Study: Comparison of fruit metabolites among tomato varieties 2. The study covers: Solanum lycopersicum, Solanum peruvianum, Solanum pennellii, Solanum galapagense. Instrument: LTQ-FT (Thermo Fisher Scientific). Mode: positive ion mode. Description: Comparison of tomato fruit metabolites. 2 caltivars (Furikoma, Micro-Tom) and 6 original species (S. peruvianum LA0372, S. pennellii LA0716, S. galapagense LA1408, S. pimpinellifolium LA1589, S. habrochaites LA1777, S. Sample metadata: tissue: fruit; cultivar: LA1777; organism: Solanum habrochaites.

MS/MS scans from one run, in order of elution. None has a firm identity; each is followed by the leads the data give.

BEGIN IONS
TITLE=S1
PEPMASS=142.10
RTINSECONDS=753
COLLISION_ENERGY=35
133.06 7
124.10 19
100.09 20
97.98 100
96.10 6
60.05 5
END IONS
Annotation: Best ion formula, uncertain: C6H12N3O+. A better scan would help confirm this.

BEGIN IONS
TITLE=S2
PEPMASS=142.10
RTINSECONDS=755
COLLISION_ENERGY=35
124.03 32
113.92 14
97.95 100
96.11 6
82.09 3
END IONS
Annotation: Composition C6H12N3O+; not identified further. A better scan would help confirm this.

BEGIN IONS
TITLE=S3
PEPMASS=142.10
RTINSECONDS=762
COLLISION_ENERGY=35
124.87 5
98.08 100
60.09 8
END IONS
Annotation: Best ion formula, uncertain: C6H12N3O+. A better scan would help confirm this.

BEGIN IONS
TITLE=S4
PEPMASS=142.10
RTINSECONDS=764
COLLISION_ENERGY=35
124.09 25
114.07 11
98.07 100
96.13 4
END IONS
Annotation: Best ion formula, uncertain: C6H12N3O+. A better scan would help confirm this.

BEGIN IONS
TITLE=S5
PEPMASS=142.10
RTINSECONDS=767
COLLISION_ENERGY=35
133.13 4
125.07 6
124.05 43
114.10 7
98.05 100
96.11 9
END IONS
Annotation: Best ion formula, uncertain: C6H12N3O+. A better scan would help confirm this.

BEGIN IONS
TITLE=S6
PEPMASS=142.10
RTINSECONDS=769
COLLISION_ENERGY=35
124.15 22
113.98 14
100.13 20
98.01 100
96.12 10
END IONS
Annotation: Composition C6H12N3O+; not identified further. A better scan would help confirm this.

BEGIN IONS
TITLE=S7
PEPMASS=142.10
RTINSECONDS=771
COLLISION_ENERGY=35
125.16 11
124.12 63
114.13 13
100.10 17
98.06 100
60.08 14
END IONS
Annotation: Best ion formula, uncertain: C6H12N3O+. A better scan would help confirm this.

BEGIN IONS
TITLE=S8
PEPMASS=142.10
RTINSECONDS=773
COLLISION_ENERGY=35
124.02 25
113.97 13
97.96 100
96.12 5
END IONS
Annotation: Best ion formula, uncertain: C6H12N3O+. A better scan would help confirm this.

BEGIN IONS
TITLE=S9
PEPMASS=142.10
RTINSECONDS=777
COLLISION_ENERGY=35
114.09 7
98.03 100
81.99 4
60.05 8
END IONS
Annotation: Best ion formula, uncertain: C6H12N3O+. A better scan would help confirm this. Estimated probability 0.81.

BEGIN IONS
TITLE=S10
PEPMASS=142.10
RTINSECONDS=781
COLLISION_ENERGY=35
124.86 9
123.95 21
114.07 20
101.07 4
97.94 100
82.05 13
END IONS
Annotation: Best ion formula, uncertain: C6H12N3O+. A better scan would help confirm this.

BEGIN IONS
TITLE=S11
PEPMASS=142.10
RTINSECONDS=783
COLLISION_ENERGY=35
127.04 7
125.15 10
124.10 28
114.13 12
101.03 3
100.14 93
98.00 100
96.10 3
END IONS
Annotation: Best ion formula, uncertain: C6H12N3O+. A better scan would help confirm this.

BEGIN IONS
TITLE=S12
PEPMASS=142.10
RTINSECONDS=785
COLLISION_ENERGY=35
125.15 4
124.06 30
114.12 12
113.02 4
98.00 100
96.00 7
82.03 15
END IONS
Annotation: Best ion formula, uncertain: C6H12N3O+. A better scan would help confirm this.

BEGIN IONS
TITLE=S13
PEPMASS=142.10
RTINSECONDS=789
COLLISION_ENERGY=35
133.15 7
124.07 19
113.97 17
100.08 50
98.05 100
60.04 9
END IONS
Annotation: Best ion formula, uncertain: C6H12N3O+. A better scan would help confirm this.

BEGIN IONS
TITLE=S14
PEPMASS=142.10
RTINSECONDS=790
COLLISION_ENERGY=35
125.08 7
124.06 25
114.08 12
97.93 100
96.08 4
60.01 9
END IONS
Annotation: Best ion formula, uncertain: C6H12N3O+. A better scan would help confirm this.

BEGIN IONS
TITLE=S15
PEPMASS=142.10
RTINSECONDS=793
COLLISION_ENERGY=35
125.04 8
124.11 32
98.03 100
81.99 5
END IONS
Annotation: Best ion formula, uncertain: C6H12N3O+. A better scan would help confirm this.

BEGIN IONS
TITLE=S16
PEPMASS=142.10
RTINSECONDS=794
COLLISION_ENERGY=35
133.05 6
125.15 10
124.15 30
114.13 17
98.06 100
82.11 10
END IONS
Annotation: Best ion formula, uncertain: C6H12N3O+. A better scan would help confirm this.

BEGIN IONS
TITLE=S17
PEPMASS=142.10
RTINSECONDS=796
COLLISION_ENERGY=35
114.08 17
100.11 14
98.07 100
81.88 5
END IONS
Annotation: Composition C6H12N3O+; not identified further. A better scan would help confirm this.

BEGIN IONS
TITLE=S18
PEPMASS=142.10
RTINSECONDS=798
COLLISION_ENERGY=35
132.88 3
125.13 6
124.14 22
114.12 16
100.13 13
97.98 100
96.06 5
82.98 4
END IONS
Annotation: Composition C6H12N3O+; not identified further. A better scan would help confirm this.

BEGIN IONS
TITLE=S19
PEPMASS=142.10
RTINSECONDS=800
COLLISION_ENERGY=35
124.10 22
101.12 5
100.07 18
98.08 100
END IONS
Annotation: Composition C6H12N3O+; not identified further. A better scan would help confirm this.

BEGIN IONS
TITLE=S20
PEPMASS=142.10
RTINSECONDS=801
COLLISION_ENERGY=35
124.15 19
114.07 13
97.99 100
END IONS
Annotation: Composition C6H12N3O+; not identified further. A better scan would help confirm this.

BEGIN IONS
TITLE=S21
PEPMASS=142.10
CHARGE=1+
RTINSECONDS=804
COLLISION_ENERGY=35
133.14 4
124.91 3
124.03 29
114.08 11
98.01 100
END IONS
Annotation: Best ion formula, uncertain: C6H12N3O+. A better scan would help confirm this.

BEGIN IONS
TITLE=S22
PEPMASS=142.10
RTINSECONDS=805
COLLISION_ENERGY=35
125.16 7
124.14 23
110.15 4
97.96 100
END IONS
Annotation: Best ion formula, uncertain: C6H12N3O+. A better scan would help confirm this.
